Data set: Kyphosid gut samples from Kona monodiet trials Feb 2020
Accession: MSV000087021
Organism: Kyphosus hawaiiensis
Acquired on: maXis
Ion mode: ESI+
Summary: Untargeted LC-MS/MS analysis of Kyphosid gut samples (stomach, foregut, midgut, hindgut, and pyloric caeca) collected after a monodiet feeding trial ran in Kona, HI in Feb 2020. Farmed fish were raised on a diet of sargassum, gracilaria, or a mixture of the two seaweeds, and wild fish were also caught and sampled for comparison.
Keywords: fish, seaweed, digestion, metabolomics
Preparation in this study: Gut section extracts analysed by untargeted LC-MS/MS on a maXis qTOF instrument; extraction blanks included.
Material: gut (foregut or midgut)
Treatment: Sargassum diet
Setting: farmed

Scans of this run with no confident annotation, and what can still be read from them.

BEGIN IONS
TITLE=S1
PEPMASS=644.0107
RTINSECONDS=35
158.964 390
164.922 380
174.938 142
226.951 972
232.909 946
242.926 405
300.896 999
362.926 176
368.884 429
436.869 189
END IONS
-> Likely inorganic or metal-containing ion. Confidence 0.80.

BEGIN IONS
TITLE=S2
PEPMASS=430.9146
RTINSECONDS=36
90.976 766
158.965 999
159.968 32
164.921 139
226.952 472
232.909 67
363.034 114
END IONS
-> Reads as salt cluster ion (C6H6O12Na7+). Confidence 0.84.

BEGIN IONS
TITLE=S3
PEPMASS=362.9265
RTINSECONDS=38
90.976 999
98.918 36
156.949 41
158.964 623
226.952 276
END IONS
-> Reads as salt cluster ion (C5H5O10Na6+). Confidence 0.94.

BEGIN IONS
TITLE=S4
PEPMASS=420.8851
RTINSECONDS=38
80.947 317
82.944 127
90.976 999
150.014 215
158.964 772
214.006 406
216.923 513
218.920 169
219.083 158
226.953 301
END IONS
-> Likely inorganic or metal-containing ion. Confidence 0.80.

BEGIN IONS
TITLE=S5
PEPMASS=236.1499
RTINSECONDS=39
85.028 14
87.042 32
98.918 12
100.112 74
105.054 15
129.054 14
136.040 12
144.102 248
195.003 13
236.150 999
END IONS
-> Tentative composition C10H22NO5+. Confidence 0.53.
Structure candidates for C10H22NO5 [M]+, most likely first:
  C[N+](C)(C)CC(O)CC(=O)OCC(O)CO (in silico) 0.10
  not listed 0.90
Peaks:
  85.028 = C4H5O2+
  100.112 = C6H14N+
  105.054 = C4H9O3+
  129.054 = C6H9O3+
  144.102 = C7H14NO2+
  236.150 = C10H22NO5+ precursor

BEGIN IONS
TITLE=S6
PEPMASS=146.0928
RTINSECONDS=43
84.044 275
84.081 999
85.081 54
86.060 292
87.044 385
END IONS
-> Likely formula C5H11N3O2 ([M+H]+, ion C5H12N3O2+).

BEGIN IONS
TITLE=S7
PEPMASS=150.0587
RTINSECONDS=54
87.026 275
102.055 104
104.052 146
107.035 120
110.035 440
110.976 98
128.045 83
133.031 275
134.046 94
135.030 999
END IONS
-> Composition C5H12NO2S+; not identified further. Much of the strong signal is not assigned to this ion.

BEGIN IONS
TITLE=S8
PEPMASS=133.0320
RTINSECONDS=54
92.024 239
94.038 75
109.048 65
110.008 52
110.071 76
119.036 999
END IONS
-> Tentative composition C5H9O2S+. This ion alone may not settle the call. Much of the strong signal is not assigned to this ion.

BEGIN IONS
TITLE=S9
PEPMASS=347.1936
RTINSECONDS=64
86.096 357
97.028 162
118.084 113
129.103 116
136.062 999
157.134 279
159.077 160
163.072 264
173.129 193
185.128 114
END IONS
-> Fragments with one fitting formula: 157.134 C8H17N2O+, 86.096 C5H12N+. Often a marker: 86.096 (leucine or isoleucine immonium); isomers are possible.

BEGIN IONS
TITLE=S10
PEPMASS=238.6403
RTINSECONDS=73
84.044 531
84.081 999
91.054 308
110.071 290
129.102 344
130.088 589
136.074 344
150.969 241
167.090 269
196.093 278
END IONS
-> No annotation.

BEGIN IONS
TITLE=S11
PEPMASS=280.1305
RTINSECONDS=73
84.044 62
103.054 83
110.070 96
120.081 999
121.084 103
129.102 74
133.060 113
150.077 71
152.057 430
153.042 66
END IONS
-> Tentatively Phe-Asn, NC(=O)CC(NC(=O)C(N)Cc1ccccc1)C(=O)O or a related isomer (C13H17N3O4, [M+H]+). Confidence 0.67.
Structure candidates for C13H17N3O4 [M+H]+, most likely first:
  Phe-Asn, NC(=O)CC(NC(=O)C(N)Cc1ccccc1)C(=O)O 0.67
  not listed 0.33
Peaks:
  84.044 = C4H6NO+
  103.054 = C8H7+
  120.081 = C8H10N+
  129.102 = C6H13N2O+
  133.060 = C4H9N2O3+
  150.077 = C5H12NO4+

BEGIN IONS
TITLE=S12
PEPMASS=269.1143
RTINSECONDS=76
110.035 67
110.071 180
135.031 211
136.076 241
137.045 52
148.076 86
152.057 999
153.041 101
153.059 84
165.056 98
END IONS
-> Tentatively Ser-Tyr, NC(CO)C(=O)NC(Cc1ccc(O)cc1)C(=O)O or a related isomer (C12H16N2O5, [M+H]+). Likely class: Carboxylic acids and derivatives. This scan alone may not settle the call. Confidence 0.53.
Structure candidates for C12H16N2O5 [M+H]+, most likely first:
  Ser-Tyr, NC(CO)C(=O)NC(Cc1ccc(O)cc1)C(=O)O 0.53
  Tyrosyl-Serine, NC(Cc1ccc(O)cc1)C(=O)NC(CO)C(=O)O 0.03
  not listed 0.44
Peaks:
  135.031 = C7H5NO2+•
  136.076 = C8H10NO+
  137.045 = C4H9O5+
  148.076 = C9H10NO+
  152.057 = C7H8N2O2+•
  153.041 = C7H7NO3+•

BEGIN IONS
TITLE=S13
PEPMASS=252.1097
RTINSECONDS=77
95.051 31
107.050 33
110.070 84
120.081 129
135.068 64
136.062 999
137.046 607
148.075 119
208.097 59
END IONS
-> Tentatively Deoxyadenosine, Nc1ncnc2c1ncn2C1CC(O)C(CO)O1 (C10H13N5O3, [M+H]+). Confidence 0.58.
Structure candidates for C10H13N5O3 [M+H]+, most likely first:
  Deoxyadenosine, Nc1ncnc2c1ncn2C1CC(O)C(CO)O1 0.58
  5'-deoxyadenosine, CC1OC(n2cnc3c(N)ncnc32)C(O)C1O 0.04
  cordycepin, Nc1ncnc2c1ncn2C1OC(CO)CC1O 0.04
  not listed 0.34
Peaks:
  120.081 = C8H10N+
  136.062 = C5H6N5+
  137.046 = C5H5N4O+

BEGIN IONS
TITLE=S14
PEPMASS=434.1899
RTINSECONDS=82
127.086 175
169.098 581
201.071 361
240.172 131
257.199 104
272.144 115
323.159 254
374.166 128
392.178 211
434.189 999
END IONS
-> Likely formula C17H31N5O4S2 ([M+H]+, ion C17H32N5O4S2+). This scan alone may not settle the call. Confidence 0.79.
Peaks:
  127.086 = C6H11N2O+
  169.098 = C8H13N2O2+
  374.166 = C15H28N5O2S2+
  392.178 = C15H30N5O3S2+
  434.189 = C17H32N5O4S2+ precursor

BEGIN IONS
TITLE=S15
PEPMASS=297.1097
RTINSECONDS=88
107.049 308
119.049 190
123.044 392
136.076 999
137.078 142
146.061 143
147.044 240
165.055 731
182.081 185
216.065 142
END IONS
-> Tentatively Aspartyltyrosine, NC(CC(=O)O)C(=O)NC(Cc1ccc(O)cc1)C(=O)O or a related isomer (C13H16N2O6, [M+H]+). Likely class: Carboxylic acids and derivatives. Confidence 0.70.
Structure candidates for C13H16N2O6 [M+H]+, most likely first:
  Aspartyltyrosine, NC(CC(=O)O)C(=O)NC(Cc1ccc(O)cc1)C(=O)O 0.70
  NC(CC(=O)NC(Cc1ccc(O)cc1)C(=O)O)C(=O)O 0.04
  not listed 0.26
Peaks:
  107.049 = C7H7O+
  119.049 = C8H7O+
  123.044 = C7H7O2+
  136.076 = C8H10NO+
  147.044 = C9H7O2+
  165.055 = C9H9O3+
  182.081 = C9H12NO3+
  216.065 = C12H10NO3+

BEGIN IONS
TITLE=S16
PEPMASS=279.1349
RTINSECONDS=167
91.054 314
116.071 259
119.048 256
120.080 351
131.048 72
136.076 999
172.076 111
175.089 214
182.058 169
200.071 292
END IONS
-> Likely tyrosyl-proline, NC(Cc1ccc(O)cc1)C(=O)N1CCCC1C(=O)O or a close isomer (C14H18N2O4, [M+H]+). Confidence 0.89.
Structure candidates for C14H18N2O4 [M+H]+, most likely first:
  tyrosyl-proline, NC(Cc1ccc(O)cc1)C(=O)N1CCCC1C(=O)O 0.89
  not listed 0.11
Peaks:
  91.054 = C7H7+
  116.071 = C5H10NO2+
  119.048 = C8H7O+
  120.080 = C8H10N+
  136.076 = C8H10NO+
  172.076 = C11H10NO+
  182.058 = C9H10O4+•
  200.071 = C12H10NO2+

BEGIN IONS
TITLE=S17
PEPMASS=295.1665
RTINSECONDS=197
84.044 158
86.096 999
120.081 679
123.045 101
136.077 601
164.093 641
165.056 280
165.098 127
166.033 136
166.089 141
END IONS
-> Tentative composition C15H23N2O4+. This scan alone may not settle the call. Confidence 0.76.
Peaks:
  84.044 = C4H6NO+
  86.096 = C5H12N+
  120.081 = C8H10N+
  136.077 = C8H10NO+
  164.093 = C9H12N2O+•

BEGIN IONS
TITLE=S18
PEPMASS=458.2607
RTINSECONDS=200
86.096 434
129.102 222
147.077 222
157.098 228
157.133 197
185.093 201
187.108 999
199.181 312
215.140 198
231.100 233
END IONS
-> Likely formula C20H35N5O7 ([M+H]+, ion C20H36N5O7+). This scan alone may not settle the call. Confidence 0.81.
Structure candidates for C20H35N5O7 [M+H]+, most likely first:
  CC(C)CC(NC(=O)C(C)N)C(=O)NC(C)C(=O)N1CCCC1C(=O)NC(CO)C(=O)O (in silico) 0.08
  CCC(C)C(NC(=O)C(C)N)C(=O)NC(C)C(=O)N1CCCC1C(=O)NC(CO)C(=O)O (in silico) 0.03
  not listed 0.89
Peaks:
  86.096 = C5H12N+
  129.102 = C6H13N2O+
  147.077 = C5H11N2O3+
  157.098 = C7H13N2O2+
  157.133 = C8H17N2O+
  187.108 = C8H15N2O3+
  199.181 = C11H23N2O+
  231.100 = C12H13N3O2+•

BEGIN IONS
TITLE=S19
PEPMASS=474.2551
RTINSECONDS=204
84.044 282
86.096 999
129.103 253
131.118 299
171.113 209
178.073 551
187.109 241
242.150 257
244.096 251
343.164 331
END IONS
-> Likely formula C20H35N5O8 ([M+H]+, ion C20H36N5O8+). This scan alone may not settle the call. Confidence 0.86.
Peaks:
  84.044 = C4H6NO+
  86.096 = C5H12N+
  129.103 = C6H13N2O+
  131.118 = C6H15N2O+
  171.113 = C8H15N2O2+
  178.073 = C7H8N5O+
  242.150 = C11H20N3O3+
  244.096 = C14H14NO3+
  343.164 = C19H23N2O4+

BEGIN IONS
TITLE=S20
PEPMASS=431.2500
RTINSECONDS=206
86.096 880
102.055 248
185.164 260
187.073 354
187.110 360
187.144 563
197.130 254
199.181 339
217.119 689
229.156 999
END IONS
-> Likely formula C19H34N4O7 ([M+H]+, ion C19H35N4O7+). This scan alone may not settle the call. Confidence 0.83.
Peaks:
  86.096 = C5H12N+
  102.055 = C4H8NO2+
  185.164 = C10H21N2O+
  187.073 = C10H9N3O+•
  187.110 = C11H13N3+•
  187.144 = C9H19N2O2+
  199.181 = C11H23N2O+
  217.119 = C9H17N2O4+
  229.156 = C11H21N2O3+

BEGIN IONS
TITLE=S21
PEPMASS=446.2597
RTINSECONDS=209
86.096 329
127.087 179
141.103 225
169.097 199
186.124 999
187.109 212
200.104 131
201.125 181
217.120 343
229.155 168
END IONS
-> Tentative composition C19H36N5O7+. This scan alone may not settle the call. Confidence 0.58.
Peaks:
  86.096 = C5H12N+
  127.087 = C6H11N2O+
  141.103 = C7H13N2O+
  169.097 = C8H13N2O2+
  186.124 = C8H16N3O2+
  201.125 = C12H15N3+•
  217.120 = C12H15N3O+•
  229.155 = C11H21N2O3+

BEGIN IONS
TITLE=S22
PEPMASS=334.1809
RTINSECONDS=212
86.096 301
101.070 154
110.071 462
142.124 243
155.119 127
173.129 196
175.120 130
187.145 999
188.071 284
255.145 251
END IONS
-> Composition C14H28N3O4S+; not identified further. This scan alone may not settle the call.

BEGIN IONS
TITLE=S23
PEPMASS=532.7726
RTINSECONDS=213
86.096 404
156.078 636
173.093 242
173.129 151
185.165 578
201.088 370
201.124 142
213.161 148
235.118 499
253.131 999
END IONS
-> Fragments with one fitting formula: 86.096 C5H12N+. Often a marker: 86.096 (leucine or isoleucine immonium); isomers are possible.

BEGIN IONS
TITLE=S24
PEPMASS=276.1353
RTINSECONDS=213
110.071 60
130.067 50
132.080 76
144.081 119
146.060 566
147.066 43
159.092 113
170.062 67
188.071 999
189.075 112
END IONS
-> Likely Alanyl-tryptophan, CC(N)C(=O)NC(Cc1c[nH]c2ccccc12)C(=O)O or a close isomer (C14H17N3O3, [M+H]+). Confidence 0.71.
Structure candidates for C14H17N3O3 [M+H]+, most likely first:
  Alanyl-tryptophan, CC(N)C(=O)NC(Cc1c[nH]c2ccccc12)C(=O)O 0.71
  not listed 0.29
Peaks:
  110.071 = C5H8N3+
  132.080 = C9H10N+
  144.081 = C10H10N+
  146.060 = C9H8NO+
  159.092 = C10H11N2+
  188.071 = C11H10NO2+

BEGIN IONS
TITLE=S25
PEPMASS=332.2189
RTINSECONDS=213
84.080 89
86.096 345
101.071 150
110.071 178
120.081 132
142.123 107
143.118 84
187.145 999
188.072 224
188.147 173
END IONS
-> Likely formula C15H29N3O5 ([M+H]+, ion C15H30N3O5+). Confidence 0.80.
Structure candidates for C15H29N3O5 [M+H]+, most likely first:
  Thr-Ile-Val, CCC(C)C(NC(=O)C(N)C(C)O)C(=O)NC(C(=O)O)C(C)C 0.10
  Thr-Leu-Val, CC(C)CC(NC(=O)C(N)C(C)O)C(=O)NC(C(=O)O)C(C)C 0.05
  not listed 0.85
Peaks:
  84.080 = C5H10N+
  86.096 = C5H12N+
  101.071 = C4H9N2O+
  110.071 = C5H8N3+
  120.081 = C8H10N+
  142.123 = C8H16NO+
  143.118 = C7H15N2O+
  187.145 = C9H19N2O2+

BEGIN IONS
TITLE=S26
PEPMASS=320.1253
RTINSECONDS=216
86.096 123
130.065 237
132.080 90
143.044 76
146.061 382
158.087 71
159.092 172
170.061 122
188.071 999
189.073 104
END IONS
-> Tentatively aspartyltryptophan, NC(CC(=O)O)C(=O)NC(Cc1c[nH]c2ccccc12)C(=O)O or a related isomer (C15H17N3O5, [M+H]+). Confidence 0.60.
Structure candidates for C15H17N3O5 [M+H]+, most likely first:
  aspartyltryptophan, NC(CC(=O)O)C(=O)NC(Cc1c[nH]c2ccccc12)C(=O)O 0.60
  NC(CC(=O)NC(Cc1c[nH]c2ccccc12)C(=O)O)C(=O)O 0.04
  not listed 0.36
Peaks:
  86.096 = C5H12N+
  130.065 = C9H8N+
  132.080 = C9H10N+
  143.044 = C5H7N2O3+
  146.061 = C9H8NO+
  159.092 = C10H11N2+
  188.071 = C11H10NO2+

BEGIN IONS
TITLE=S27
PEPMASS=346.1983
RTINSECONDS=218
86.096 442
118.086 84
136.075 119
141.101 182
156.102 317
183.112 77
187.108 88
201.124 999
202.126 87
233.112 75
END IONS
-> Composition C15H28N3O6+; not identified further. Confidence 1.00.
Peaks:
  86.096 = C5H12N+
  118.086 = C5H12NO2+
  136.075 = C8H10NO+
  141.101 = C7H13N2O+
  156.102 = C8H14NO2+
  183.112 = C9H15N2O2+
  187.108 = C8H15N2O3+
  233.112 = C9H17N2O5+

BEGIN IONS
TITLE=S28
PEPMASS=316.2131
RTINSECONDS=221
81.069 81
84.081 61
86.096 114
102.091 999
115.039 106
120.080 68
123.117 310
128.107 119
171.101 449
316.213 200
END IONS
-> Tentative composition C16H30NO5+. Confidence 0.60.
Structure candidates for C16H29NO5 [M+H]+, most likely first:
  COC(=O)CCC(=O)OCCN1C(C)(C)CC(O)CC1(C)C 0.24
  not listed 0.76
Peaks:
  81.069 = C6H9+
  84.081 = C5H10N+
  86.096 = C5H12N+
  102.091 = C5H12NO+
  115.039 = C5H7O3+
  120.080 = C8H10N+
  123.117 = C9H15+
  128.107 = C7H14NO+
  171.101 = C9H15O3+
  316.213 = C16H30NO5+ precursor

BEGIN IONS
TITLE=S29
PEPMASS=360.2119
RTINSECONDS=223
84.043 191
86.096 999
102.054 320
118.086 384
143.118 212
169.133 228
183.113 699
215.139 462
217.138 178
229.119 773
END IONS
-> Likely formula C16H29N3O6 ([M+H]+, ion C16H30N3O6+). Confidence 0.86.
Peaks:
  84.043 = C4H6NO+
  86.096 = C5H12N+
  102.054 = C4H8NO2+
  118.086 = C5H12NO2+
  143.118 = C7H15N2O+
  169.133 = C9H17N2O+
  183.113 = C9H15N2O2+
  215.139 = C10H19N2O3+
  229.119 = C10H17N2O4+

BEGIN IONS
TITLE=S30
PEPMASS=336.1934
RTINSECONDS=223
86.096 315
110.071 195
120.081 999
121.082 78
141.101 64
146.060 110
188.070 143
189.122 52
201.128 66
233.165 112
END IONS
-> Tentatively Phe-Ile-Gly, CCC(C)C(NC(=O)C(N)Cc1ccccc1)C(=O)NCC(=O)O or a related isomer (C17H25N3O4, [M+H]+). Confidence 0.52.
Structure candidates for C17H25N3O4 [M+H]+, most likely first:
  Phe-Leu-Gly, CC(C)CC(NC(=O)C(N)Cc1ccccc1)C(=O)NCC(=O)O 0.11
  Phe-Ile-Gly, CCC(C)C(NC(=O)C(N)Cc1ccccc1)C(=O)NCC(=O)O 0.10
  not listed 0.79
Peaks:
  86.096 = C5H12N+
  110.071 = C5H8N3+
  120.081 = C8H10N+
  146.060 = C9H8NO+
  188.070 = C11H10NO2+
  189.122 = C8H17N2O3+
  201.128 = C14H17O+
  233.165 = C14H21N2O+
